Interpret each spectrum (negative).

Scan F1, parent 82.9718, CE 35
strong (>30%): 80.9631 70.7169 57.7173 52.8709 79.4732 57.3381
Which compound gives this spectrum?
Reads as inorganic or metal-containing ion. This scan alone may not settle the call. Confidence 0.78. Elutes at 1.7 min.

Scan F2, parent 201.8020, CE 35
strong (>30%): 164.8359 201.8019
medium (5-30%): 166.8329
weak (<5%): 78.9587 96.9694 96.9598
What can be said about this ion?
Reads as inorganic or metal-containing ion. Confidence 0.80. Elutes at 1.7 min.

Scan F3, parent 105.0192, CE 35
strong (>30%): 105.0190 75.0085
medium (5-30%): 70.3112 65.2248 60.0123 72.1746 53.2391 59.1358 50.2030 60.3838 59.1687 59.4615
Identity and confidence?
Precursor loses CH2O to 75.0085. The ion is C3H5O4-. This scan alone may not settle the call. Elutes at 1.8 min.

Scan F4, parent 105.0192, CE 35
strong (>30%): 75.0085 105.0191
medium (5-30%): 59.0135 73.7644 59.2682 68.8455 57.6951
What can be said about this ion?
Precursor loses CH2O to 75.0085, CH2O2 to 59.0135. The ion is C3H5O4-. Likely class: Organooxygen compounds. Confidence 0.99. Elutes at 1.8 min.

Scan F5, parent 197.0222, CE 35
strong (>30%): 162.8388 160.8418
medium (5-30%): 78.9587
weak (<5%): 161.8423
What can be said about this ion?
Reads as inorganic or metal-containing ion. Confidence 0.80. The spectrum may be mixed. Elutes at 1.8 min.

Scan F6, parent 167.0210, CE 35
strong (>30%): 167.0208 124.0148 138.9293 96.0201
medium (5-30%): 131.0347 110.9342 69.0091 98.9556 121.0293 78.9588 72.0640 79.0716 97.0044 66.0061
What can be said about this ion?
Precursor loses HNCO to 124.0148. Likely Uric acid, O=c1[nH]c(=O)c2[nH]c(O)nc2[nH]1 (C5H4N4O3, [M-H]-). Likely class: Imidazopyrimidines. Confidence 0.81. Elutes at 1.7 min.
Possible structures for C5H4N4O3 [M-H]- (probability): Uric acid, O=c1[nH]c(=O)c2[nH]c(O)nc2[nH]1 0.81; 2,4-dihydro-1H-pyrazolo[4,3-d]pyrimidine-3,5,7-trione, O=c1[nH]c(=O)c2[nH][nH]c(=O)c2[nH]1 0.03; other 0.16

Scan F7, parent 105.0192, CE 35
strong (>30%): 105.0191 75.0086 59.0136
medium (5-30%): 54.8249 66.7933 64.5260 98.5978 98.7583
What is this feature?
Precursor loses CH2O to 75.0086, CH2O2 to 59.0136. The ion is C3H5O4-. Likely class: Organooxygen compounds. Confidence 0.99. Elutes at 1.7 min.

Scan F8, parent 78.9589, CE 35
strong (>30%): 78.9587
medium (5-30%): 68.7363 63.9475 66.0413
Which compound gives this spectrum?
The ion is O3P-. Possibly formed in the source. Elutes at 1.8 min.

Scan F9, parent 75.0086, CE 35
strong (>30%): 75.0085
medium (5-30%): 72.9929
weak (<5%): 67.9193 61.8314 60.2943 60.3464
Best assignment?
The ion is C2H3O3-. This scan alone may not settle the call. Elutes at 1.7 min.

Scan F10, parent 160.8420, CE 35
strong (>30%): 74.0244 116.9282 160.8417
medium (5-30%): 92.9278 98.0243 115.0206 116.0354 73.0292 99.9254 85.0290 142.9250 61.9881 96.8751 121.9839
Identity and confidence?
No confident match or formula. Elutes at 1.9 min.

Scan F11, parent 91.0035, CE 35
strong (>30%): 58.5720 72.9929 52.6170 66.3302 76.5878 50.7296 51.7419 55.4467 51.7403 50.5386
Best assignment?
Precursor loses H2O to 72.9929. The ion is C2H3O4-. This scan alone may not settle the call. Much of the strong signal is not assigned to this ion. Elutes at 1.6 min.

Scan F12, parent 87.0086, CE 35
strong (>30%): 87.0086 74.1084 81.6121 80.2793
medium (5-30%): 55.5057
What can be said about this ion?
Ion formula probably C3H3O3-. This ion alone may not settle the call. Much of the strong signal is not assigned to this ion. Elutes at 1.8 min.

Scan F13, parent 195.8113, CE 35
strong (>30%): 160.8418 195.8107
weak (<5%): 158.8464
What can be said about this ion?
Reads as inorganic or metal-containing ion. Confidence 0.80. Elutes at 1.8 min.

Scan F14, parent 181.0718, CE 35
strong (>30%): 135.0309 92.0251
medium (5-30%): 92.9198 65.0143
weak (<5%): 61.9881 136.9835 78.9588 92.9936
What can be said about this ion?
Ion formula probably C6H13O6-. This spectrum alone may not be enough to confirm it. Elutes at 1.8 min.

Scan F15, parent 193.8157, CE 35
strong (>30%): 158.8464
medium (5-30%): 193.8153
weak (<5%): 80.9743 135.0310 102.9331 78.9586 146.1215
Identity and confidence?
Reads as inorganic or metal-containing ion. This scan alone may not settle the call. Confidence 0.78. Elutes at 1.7 min.

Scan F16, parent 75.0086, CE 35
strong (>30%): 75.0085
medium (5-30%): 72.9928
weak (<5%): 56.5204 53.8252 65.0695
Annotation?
The ion is C2H3O3-. This scan alone may not settle the call. Elutes at 1.9 min.

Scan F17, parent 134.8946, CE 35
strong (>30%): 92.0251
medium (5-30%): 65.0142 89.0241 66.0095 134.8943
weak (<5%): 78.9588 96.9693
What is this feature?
Not annotated. The spectrum may be mixed. Elutes at 1.8 min.

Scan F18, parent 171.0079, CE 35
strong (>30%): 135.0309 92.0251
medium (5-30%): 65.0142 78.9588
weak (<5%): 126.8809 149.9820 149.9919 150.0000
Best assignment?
Precursor loses HCl to 135.0309. The ion is C5H4ClN4O-. Confidence 1.00. Elutes at 1.8 min.
Possible structures for C5H4N4O [M+Cl]- (probability): Hypoxanthine, Oc1ncnc2nc[nH]c12 0.30; other 0.70

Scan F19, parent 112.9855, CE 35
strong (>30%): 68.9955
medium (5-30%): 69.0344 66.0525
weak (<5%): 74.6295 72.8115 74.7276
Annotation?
Precursor loses CO2 to 68.9955. Likely Trifluoroacetic acid, O=C(O)C(F)(F)F (C2HF3O2, [M-H]-). Likely class: Carboxylic acids and derivatives. Confidence 0.80. Elutes at 1.7 min.
Possible structures for C2HF3O2 [M-H]- (probability): Trifluoroacetic acid, O=C(O)C(F)(F)F 0.80; other 0.20

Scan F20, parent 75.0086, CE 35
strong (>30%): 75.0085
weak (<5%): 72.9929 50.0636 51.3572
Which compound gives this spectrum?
The ion is C2H3O3-. Elutes at 1.8 min.

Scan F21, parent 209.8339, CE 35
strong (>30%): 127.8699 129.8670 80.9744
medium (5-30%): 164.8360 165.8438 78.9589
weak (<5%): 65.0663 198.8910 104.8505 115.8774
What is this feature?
Reads as inorganic or metal-containing ion. Confidence 0.80. Elutes at 1.9 min.

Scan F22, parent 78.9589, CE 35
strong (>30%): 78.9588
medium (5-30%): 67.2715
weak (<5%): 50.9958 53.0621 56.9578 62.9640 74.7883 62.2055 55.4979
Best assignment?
The ion is O3P-. Possibly formed in the source. Elutes at 1.7 min.

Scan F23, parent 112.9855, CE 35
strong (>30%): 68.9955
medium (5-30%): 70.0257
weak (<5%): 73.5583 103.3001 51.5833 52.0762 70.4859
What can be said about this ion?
Precursor loses CO2 to 68.9955. Likely Trifluoroacetic acid, O=C(O)C(F)(F)F (C2HF3O2, [M-H]-). Likely class: Carboxylic acids and derivatives. Confidence 0.80. Elutes at 1.9 min.
Possible structures for C2HF3O2 [M-H]- (probability): Trifluoroacetic acid, O=C(O)C(F)(F)F 0.80; other 0.20

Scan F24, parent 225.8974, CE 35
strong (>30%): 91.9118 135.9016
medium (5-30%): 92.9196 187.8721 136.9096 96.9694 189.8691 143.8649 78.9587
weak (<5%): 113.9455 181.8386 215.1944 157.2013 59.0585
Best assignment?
Reads as inorganic or metal-containing ion. Confidence 0.80. Elutes at 1.7 min.

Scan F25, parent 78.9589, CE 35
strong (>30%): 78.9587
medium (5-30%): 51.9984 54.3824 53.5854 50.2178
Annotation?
The ion is O3P-. Possibly formed in the source. Elutes at 1.7 min.

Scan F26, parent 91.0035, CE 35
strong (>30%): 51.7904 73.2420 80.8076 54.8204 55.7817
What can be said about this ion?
The ion is C2H3O4-. This scan alone may not settle the call. Much of the strong signal is not assigned to this ion. Elutes at 1.7 min.

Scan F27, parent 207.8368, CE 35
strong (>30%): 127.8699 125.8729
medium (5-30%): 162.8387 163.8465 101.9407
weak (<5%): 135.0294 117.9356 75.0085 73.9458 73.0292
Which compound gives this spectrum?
Reads as inorganic or metal-containing ion. Confidence 0.80. Elutes at 1.9 min.

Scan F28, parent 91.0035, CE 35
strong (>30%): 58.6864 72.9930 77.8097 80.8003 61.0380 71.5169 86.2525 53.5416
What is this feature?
Precursor loses H2O to 72.9930. The ion is C2H3O4-. This scan alone may not settle the call. Much of the strong signal is not assigned to this ion. Elutes at 1.8 min.

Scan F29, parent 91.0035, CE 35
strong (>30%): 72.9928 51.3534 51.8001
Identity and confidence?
Precursor loses H2O to 72.9928. The ion is C2H3O4-. This scan alone may not settle the call. Confidence 0.92. Elutes at 1.9 min.
Possible structures for C2H4O4 [M-H]- (probability): ethene-1,1,2,2-tetrol, OC(O)=C(O)O 0.19; 2,2-dihydroxyacetic Acid, O=C(O)C(O)O 0.08; 2-hydroperoxyethene-1,1-diol, OOC=C(O)O 0.03; other 0.70

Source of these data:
Species: Homo sapiens
Acquired on: Thermo Fusion Tribrid Orbitrap
This injection: material: colon biopsy; clinical group: ulcerative colitis; treatment: after FMT-AID; sample source: Biopsy; chromatography: Reversed phase; ACQUITY UPLC CSH C18 (100 x 1 mm, 1.7 um); factor: Post-FMT
Project: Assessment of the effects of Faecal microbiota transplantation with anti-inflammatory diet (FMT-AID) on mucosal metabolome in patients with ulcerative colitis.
